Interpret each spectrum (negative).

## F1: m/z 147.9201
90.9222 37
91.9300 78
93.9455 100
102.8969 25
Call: Likely inorganic or metal-containing ion. A better scan would help confirm this. Estimated probability 0.78. Retention time: 8.6 min. Energy setting: 21.5.

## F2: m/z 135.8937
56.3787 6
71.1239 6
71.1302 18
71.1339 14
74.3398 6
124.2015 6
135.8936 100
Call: Likely inorganic or metal-containing ion. A better scan would help confirm this. Estimated probability 0.78. Retention time: 8.6 min. Energy setting: 21.5.

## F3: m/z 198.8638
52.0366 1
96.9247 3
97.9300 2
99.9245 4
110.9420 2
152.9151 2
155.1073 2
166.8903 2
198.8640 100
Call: Likely inorganic or metal-containing ion. Estimated probability 0.80. Retention time: 8.6 min. Energy setting: 21.5.

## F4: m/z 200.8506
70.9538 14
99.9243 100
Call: Likely inorganic or metal-containing ion. A better scan would help confirm this. Estimated probability 0.78. The spectrum may be mixed. Retention time: 8.6 min. Energy setting: 21.5.

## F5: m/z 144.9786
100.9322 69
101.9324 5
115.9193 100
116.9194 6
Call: Likely inorganic or metal-containing ion. Estimated probability 0.80. The spectrum may be mixed. Retention time: 8.4 min. Energy setting: 21.5.

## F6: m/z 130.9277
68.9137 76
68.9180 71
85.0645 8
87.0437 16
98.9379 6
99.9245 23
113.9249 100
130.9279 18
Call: Likely inorganic or metal-containing ion. A better scan would help confirm this. Estimated probability 0.78. Retention time: 8.6 min. Energy setting: 21.5.

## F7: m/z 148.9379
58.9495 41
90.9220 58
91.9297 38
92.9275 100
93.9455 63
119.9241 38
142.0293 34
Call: Likely inorganic or metal-containing ion. Estimated probability 0.80. The spectrum may be mixed. Retention time: 8.4 min. Energy setting: 21.5.

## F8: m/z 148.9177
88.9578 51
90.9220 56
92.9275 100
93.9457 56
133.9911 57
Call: Likely inorganic or metal-containing ion. Estimated probability 0.65. Retention time: 8.5 min. Energy setting: 21.5.

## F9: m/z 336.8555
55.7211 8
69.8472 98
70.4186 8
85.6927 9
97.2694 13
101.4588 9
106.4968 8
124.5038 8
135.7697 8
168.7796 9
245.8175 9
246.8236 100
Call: Likely inorganic or metal-containing ion. A better scan would help confirm this. Estimated probability 0.78. Retention time: 8.5 min. Energy setting: 21.5.

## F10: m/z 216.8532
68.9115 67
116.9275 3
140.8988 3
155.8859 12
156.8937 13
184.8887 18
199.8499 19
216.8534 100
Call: Likely inorganic or metal-containing ion. Estimated probability 0.80. Retention time: 8.5 min. Energy setting: 21.5.

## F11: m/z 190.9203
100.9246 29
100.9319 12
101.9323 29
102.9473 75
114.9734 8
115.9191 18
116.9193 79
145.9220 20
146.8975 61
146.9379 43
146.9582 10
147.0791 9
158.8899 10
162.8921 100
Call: Likely inorganic or metal-containing ion. Estimated probability 0.80. The spectrum may be mixed. Retention time: 8.5 min. Energy setting: 21.5.

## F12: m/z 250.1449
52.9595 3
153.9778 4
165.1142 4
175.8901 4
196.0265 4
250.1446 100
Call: Likely inorganic or metal-containing ion. A better scan would help confirm this. Estimated probability 0.78. Retention time: 8.3 min. Energy setting: 21.5.

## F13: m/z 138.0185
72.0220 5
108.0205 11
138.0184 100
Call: Likely inorganic or metal-containing ion. A better scan would help confirm this. Estimated probability 0.78. Retention time: 8.4 min. Energy setting: 21.5.

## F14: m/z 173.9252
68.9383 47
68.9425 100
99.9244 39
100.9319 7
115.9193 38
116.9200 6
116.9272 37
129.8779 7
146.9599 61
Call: Likely inorganic or metal-containing ion. Estimated probability 0.65. Retention time: 8.4 min. Energy setting: 21.5.

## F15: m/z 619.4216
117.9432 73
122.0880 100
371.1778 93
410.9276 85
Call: Tentative composition C36H59O8-. Some main peaks are unassigned, so the spectrum may be mixed. Retention time: 8.6 min. Energy setting: 21.5.

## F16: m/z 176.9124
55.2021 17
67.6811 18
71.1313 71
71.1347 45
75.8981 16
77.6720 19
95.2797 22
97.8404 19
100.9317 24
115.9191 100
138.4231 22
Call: Likely inorganic or metal-containing ion. A better scan would help confirm this. Estimated probability 0.78. Retention time: 8.4 min. Energy setting: 21.5.

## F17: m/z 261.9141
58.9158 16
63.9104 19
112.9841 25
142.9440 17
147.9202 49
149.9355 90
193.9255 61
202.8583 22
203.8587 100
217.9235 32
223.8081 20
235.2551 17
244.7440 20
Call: Likely inorganic or metal-containing ion. Estimated probability 0.80. Retention time: 8.4 min. Energy setting: 21.5.

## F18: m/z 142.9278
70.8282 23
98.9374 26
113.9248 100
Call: Likely inorganic or metal-containing ion. A better scan would help confirm this. Estimated probability 0.78. Retention time: 8.6 min. Energy setting: 21.5.

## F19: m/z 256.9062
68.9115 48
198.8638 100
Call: Likely inorganic or metal-containing ion. A better scan would help confirm this. Estimated probability 0.78. Retention time: 8.4 min. Energy setting: 21.5.

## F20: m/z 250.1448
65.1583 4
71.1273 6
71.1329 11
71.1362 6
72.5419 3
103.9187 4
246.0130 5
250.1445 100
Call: Likely inorganic or metal-containing ion. A better scan would help confirm this. Estimated probability 0.78. Retention time: 8.5 min. Energy setting: 21.5.

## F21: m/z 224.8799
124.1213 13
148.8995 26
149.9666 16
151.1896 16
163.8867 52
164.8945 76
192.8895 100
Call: Likely inorganic or metal-containing ion. Estimated probability 0.80. Retention time: 8.5 min. Energy setting: 21.5.

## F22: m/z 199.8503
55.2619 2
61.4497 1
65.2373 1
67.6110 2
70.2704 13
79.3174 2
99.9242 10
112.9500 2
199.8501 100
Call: Likely inorganic or metal-containing ion. A better scan would help confirm this. Estimated probability 0.78. Retention time: 8.5 min. Energy setting: 21.5.

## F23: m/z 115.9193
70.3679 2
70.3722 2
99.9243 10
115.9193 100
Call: Likely inorganic or metal-containing ion. A better scan would help confirm this. Estimated probability 0.78. Retention time: 8.6 min. Energy setting: 21.5.

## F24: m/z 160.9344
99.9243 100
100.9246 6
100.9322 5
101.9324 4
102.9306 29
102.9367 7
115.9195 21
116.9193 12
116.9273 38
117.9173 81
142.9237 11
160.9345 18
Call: Likely inorganic or metal-containing ion. Estimated probability 0.80. The spectrum may be mixed. Retention time: 8.6 min. Energy setting: 21.5.

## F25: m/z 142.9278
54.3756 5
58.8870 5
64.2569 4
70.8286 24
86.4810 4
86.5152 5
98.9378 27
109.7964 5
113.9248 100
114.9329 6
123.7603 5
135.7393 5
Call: Likely inorganic or metal-containing ion. A better scan would help confirm this. Estimated probability 0.78. Retention time: 8.4 min. Energy setting: 21.5.

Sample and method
Species: Solanum lycopersicum
Acquired on: Thermo Q Exactive Plus Orbitrap
Material: roots
Extract: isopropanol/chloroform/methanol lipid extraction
Treatment: control (no waterlogging)
Method: C30 reversed phase, negative mode
Strain: Moneymaker
Run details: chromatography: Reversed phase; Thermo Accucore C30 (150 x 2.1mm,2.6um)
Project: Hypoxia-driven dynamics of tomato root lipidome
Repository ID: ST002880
